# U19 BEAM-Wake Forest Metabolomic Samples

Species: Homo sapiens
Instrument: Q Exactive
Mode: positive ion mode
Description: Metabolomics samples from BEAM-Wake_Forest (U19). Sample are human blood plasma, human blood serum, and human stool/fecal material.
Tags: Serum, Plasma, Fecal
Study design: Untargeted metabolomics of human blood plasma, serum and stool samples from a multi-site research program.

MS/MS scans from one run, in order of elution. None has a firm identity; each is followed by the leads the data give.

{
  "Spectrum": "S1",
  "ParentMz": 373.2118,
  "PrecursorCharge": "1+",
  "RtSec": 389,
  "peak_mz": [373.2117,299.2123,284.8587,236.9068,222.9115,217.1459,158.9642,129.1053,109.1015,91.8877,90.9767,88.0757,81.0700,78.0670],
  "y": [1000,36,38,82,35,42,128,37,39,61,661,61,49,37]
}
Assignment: Low-mass fragments fit 109.1015 C8H13+, 88.0757 C4H10NO+, 81.0700 C6H9+. No confident formula. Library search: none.

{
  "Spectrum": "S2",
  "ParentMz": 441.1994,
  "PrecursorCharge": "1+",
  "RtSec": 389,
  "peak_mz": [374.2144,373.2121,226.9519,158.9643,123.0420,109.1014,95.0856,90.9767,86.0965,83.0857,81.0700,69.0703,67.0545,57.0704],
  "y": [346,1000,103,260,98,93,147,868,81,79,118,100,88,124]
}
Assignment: Low-mass fragments fit 109.1014 C8H13+, 95.0856 C7H11+, 86.0965 C5H12N+, 83.0857 C6H11+, 81.0700 C6H9+, 69.0703 C5H9+, 67.0545 C5H7+, 57.0704 C4H9+. No confident formula. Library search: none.

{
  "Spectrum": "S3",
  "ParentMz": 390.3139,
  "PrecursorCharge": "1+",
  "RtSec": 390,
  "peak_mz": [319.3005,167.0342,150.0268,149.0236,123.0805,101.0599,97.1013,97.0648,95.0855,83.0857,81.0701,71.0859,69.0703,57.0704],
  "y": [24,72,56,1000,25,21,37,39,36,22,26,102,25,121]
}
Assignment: Low-mass fragments fit 71.0859 C5H11+, 57.0704 C4H9+. No confident formula. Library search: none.

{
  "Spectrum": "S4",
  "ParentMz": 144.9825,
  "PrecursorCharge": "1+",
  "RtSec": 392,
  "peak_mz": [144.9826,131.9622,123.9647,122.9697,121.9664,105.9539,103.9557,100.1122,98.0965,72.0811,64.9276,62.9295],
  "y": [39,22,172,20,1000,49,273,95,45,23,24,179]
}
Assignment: Reads as inorganic or metal-containing ion. Confidence 0.80.

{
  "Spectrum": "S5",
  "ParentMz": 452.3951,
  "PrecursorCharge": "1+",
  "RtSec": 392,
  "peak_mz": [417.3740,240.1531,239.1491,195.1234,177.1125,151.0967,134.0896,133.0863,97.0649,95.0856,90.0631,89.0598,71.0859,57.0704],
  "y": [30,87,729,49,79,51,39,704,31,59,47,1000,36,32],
  "ion": ["","","C10H23O6+","C8H19O5+","","C6H15O4+","","","","C7H11+","","","",""]
}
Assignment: Likely CCCCCCCCCCCCCCOCCOCCOCCOCCOCCO or a close isomer (C24H50O6, [M+NH4]+). Class: Organooxygen compounds. Confidence 0.73.
Ranked candidates for C24H50O6 [M+NH4]+: CCCCCCCCCCCCCCOCCOCCOCCOCCOCCO (73%); something else (27%)

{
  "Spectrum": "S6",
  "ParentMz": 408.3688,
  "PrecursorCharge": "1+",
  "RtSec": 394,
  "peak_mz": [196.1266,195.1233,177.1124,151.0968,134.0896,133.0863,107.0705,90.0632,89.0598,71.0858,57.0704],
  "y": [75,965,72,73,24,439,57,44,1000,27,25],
  "ion": ["","C8H19O5+","","C6H15O4+","","","C4H11O3+","","","",""]
}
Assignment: [M+NH4]+ of C22H46O5; a weak lead is 2-[2-[2-(2-tetradecoxyethoxy)ethoxy]ethoxy]ethanol, CCCCCCCCCCCCCCOCCOCCOCCOCCO or something close to it. Confidence 0.64.
Ranked candidates for C22H46O5 [M+NH4]+: 2-[2-[2-(2-tetradecoxyethoxy)ethoxy]ethoxy]ethanol, CCCCCCCCCCCCCCOCCOCCOCCOCCO (64%); something else (36%)

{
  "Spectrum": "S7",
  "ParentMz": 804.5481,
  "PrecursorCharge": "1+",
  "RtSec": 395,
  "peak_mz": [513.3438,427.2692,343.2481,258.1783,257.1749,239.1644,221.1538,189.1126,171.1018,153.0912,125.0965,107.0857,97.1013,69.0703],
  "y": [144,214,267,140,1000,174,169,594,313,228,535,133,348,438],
  "ion": ["C28H49O8+","C23H39O7+","C19H35O5+","","C14H25O4+","C14H23O3+","C14H21O2+","C9H17O4+","C9H15O3+","C9H13O2+","C8H13O+","C8H11+","C7H13+","C5H9+"]
}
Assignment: C42H78NO13+; most likely C42H74O13 as [M+NH4]+. No structure assigned. Confidence 0.78.

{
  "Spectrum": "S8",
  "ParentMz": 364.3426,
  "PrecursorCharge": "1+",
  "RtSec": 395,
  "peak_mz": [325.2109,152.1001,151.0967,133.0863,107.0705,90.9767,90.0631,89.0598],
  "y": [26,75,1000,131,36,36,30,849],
  "ion": ["","","C6H15O4+","","","","",""]
}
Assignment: [M+NH4]+ of C20H42O4; a weak lead is 2-[2-(2-tetradecoxyethoxy)ethoxy]ethanol, CCCCCCCCCCCCCCOCCOCCOCCO or something close to it. Class: Organooxygen compounds. Confidence 0.52.
Ranked candidates for C20H42O4 [M+NH4]+: 2-[2-(2-tetradecoxyethoxy)ethoxy]ethanol, CCCCCCCCCCCCCCOCCOCCOCCO (52%); 2-[2-(2-tetradecan-2-yloxyethoxy)ethoxy]ethanol, CCCCCCCCCCCCC(C)OCCOCCOCCO (5%); something else (43%)

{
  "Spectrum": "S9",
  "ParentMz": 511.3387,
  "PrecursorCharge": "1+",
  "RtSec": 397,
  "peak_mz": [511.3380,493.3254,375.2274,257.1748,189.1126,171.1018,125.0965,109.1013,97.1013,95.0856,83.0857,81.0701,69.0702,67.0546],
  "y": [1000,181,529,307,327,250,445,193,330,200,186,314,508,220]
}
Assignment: Low-mass fragments fit 171.1018 C9H15O3+, 125.0965 C8H13O+, 109.1013 C8H13+, 97.1013 C7H13+, 95.0856 C7H11+, 83.0857 C6H11+, 81.0701 C6H9+, 69.0702 C5H9+, 67.0546 C5H7+. No confident formula. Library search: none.

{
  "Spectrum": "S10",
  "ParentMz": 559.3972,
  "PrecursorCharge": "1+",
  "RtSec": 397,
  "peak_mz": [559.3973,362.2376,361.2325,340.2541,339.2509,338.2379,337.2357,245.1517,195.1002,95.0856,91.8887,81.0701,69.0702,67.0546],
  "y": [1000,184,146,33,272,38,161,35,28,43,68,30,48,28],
  "ion": ["C32H56NaO6+ precursor","","","","C18H36NaO4+","","C18H34NaO4+","C14H22NaO2+","C9H16NaO3+","C7H11+","","C6H9+","C5H9+","C5H7+"]
}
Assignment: Ion formula probably C32H56NaO6+.

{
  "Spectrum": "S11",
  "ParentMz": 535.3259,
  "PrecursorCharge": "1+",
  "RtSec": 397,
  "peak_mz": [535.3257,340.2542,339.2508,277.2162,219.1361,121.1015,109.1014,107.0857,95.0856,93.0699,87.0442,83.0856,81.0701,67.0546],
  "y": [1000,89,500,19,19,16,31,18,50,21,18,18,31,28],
  "ion": ["C28H48NaO8+ precursor","","C18H36NaO4+","","","","C8H13+","","C7H11+","C7H9+","","","C6H9+","C5H7+"]
}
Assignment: Ion formula probably C28H48NaO8+. Another ion of the same compound would help confirm this. Confidence 0.63.

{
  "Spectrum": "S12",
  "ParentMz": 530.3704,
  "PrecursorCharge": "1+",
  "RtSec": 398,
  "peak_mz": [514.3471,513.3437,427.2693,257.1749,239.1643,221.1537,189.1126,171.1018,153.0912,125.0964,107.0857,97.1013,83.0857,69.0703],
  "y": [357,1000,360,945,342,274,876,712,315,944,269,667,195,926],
  "ion": ["","C28H49O8+","C23H39O7+","C14H25O4+","C14H23O3+","C14H21O2+","C9H17O4+","C9H15O3+","C9H13O2+","C8H13O+","C8H11+","C7H13+","C6H11+","C5H9+"]
}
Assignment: Ion formula probably C28H52NO8+. Confidence 0.56.

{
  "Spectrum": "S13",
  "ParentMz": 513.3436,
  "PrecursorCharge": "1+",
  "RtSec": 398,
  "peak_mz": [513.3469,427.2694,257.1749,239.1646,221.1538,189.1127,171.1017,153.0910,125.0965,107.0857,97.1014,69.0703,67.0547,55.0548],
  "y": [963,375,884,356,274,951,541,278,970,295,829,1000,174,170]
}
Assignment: The ion at 257.1749 would be the monomer if this is a proton-bound dimer. Low-mass fragments fit 171.1017 C9H15O3+, 125.0965 C8H13O+, 107.0857 C8H11+, 97.1014 C7H13+, 69.0703 C5H9+, 67.0547 C5H7+, 55.0548 C4H7+. Formula candidates: C28H49O8+ (97% of fragment height); C29H45N4O4+ (92% of fragment height). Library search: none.

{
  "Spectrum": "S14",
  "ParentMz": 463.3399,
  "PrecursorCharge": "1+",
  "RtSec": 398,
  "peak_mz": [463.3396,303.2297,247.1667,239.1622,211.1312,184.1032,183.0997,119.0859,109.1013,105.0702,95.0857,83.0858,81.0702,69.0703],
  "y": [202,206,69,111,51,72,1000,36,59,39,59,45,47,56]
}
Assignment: Low-mass fragments fit 109.1013 C8H13+, 95.0857 C7H11+, 69.0703 C5H9+. Formula candidates: C26H48NaO5+ (89% of fragment height). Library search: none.

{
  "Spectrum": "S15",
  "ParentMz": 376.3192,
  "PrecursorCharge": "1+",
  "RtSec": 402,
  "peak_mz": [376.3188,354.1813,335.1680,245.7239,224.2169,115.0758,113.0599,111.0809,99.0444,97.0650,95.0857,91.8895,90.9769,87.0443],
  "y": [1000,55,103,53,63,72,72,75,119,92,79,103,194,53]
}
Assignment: The ion is C22H43NNaO2+. Another ion of the same compound would help confirm this.

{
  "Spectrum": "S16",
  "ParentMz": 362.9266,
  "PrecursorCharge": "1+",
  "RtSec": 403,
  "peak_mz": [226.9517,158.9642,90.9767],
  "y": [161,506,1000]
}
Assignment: Reads as salt cluster ion (C5H5O10Na6+). Confidence 0.94.

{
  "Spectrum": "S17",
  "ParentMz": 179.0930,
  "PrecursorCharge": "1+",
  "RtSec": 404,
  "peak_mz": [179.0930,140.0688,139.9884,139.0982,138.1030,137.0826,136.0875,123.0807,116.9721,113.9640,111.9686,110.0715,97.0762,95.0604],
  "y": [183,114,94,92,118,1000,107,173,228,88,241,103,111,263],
  "ion": ["C8H11N4O+ precursor","C5H8N4O+•","","","","C6H9N4+","C7H10N3+","","","","","C5H8N3+","C5H9N2+","C5H7N2+"]
}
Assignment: C8H11N4O+; most likely C8H10N4O as [M+H]+. No structure assigned. Confidence 0.81.

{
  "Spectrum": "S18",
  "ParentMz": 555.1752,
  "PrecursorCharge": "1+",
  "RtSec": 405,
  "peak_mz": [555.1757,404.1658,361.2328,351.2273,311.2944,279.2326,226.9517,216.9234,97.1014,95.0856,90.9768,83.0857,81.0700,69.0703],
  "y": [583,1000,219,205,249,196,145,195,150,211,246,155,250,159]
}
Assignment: Low-mass fragments fit 97.1014 C7H13+, 95.0856 C7H11+, 83.0857 C6H11+, 81.0700 C6H9+, 69.0703 C5H9+. No confident formula. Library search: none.

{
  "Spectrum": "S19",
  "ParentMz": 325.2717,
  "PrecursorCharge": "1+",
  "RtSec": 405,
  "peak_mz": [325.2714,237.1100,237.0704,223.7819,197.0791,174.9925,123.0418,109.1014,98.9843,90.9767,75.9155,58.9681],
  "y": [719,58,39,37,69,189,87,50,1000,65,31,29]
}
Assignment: The ion is C18H38NaO3+. Another ion of the same compound would help confirm this.

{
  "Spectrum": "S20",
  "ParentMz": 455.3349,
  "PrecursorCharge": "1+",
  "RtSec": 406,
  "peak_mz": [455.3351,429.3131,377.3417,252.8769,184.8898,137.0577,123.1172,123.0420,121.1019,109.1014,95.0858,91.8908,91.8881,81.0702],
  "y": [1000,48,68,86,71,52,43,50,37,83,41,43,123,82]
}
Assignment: Ion formula probably C24H48NaO6+. A better scan would help confirm this.

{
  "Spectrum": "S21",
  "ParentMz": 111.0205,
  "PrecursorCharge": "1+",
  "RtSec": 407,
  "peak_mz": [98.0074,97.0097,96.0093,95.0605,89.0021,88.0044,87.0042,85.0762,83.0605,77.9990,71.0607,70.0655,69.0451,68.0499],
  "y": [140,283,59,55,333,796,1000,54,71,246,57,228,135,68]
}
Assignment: No confident formula. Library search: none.

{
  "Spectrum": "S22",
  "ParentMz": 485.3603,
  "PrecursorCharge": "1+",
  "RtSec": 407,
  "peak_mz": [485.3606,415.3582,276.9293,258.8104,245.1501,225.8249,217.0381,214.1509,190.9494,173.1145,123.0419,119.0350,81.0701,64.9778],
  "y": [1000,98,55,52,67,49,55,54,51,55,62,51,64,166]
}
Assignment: The ion is C29H50NaO4+. Another ion of the same compound would help confirm this.

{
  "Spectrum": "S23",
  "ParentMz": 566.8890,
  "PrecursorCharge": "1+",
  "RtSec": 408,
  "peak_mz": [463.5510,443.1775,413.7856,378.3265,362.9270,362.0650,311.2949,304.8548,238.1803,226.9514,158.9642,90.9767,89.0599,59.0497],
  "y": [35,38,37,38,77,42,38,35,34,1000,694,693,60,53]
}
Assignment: Reads as inorganic or metal-containing ion. Confidence 0.80.

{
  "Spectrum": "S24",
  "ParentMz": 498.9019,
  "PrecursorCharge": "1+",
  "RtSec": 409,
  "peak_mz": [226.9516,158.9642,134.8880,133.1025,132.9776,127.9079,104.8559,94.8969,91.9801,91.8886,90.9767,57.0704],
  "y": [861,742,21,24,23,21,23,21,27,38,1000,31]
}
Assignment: Reads as salt cluster ion (C7H3O10F6Na6+). Confidence 0.96.

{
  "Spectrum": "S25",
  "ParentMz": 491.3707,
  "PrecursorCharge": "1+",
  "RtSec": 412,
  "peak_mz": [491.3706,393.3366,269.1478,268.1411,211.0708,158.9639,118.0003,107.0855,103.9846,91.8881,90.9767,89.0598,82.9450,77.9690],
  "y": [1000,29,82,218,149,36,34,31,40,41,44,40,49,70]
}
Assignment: Low-mass fragments fit 107.0855 C8H11+, 89.0598 C4H9O2+. Possible markers: 89.0598 (polyethylene glycol unit). No confident formula. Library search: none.

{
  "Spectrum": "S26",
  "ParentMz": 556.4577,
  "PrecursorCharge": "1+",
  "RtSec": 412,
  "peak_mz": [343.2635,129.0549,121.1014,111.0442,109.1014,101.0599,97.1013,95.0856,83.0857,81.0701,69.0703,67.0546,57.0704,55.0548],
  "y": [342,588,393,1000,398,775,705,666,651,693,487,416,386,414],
  "ion": ["","C6H9O3+","C9H13+","C6H7O2+","C8H13+","C5H9O2+","C7H13+","C7H11+","C6H11+","C6H9+","C5H9+","C5H7+","C4H9+","C4H7+"]
}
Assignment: C32H62NO6+; most likely C32H58O6 as [M+NH4]+. No structure assigned. Confidence 0.75.

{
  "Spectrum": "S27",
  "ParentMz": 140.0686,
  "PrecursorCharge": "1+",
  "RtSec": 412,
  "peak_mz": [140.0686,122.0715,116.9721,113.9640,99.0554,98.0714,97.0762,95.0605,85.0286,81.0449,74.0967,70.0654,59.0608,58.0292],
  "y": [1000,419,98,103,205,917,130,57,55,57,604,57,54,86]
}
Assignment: Low-mass fragments fit 99.0554 C4H7N2O+, 98.0714 C4H8N3+, 95.0605 C5H7N2+, 81.0449 C4H5N2+, 70.0654 C4H8N+, 59.0608 C2H7N2+, 58.0292 C2H4NO+. No confident formula. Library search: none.

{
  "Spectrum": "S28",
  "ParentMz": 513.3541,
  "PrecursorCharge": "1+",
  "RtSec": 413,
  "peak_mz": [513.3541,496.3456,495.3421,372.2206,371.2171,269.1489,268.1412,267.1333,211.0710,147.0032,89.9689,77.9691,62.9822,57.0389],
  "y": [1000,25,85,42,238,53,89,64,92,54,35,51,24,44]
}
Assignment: Ion formula probably C27H49N2O7+. A better scan would help confirm this.

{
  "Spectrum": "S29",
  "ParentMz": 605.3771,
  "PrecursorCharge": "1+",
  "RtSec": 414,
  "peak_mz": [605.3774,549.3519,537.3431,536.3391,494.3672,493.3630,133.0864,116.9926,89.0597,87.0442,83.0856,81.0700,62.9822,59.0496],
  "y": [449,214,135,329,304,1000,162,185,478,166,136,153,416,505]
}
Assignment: Low-mass fragments fit 133.0864 C6H13O3+, 89.0597 C4H9O2+, 87.0442 C4H7O2+, 83.0856 C6H11+, 81.0700 C6H9+, 59.0496 C3H7O+. Possible markers: 133.0864 (polyethylene glycol unit), 89.0597 (polyethylene glycol unit). No confident formula. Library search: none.
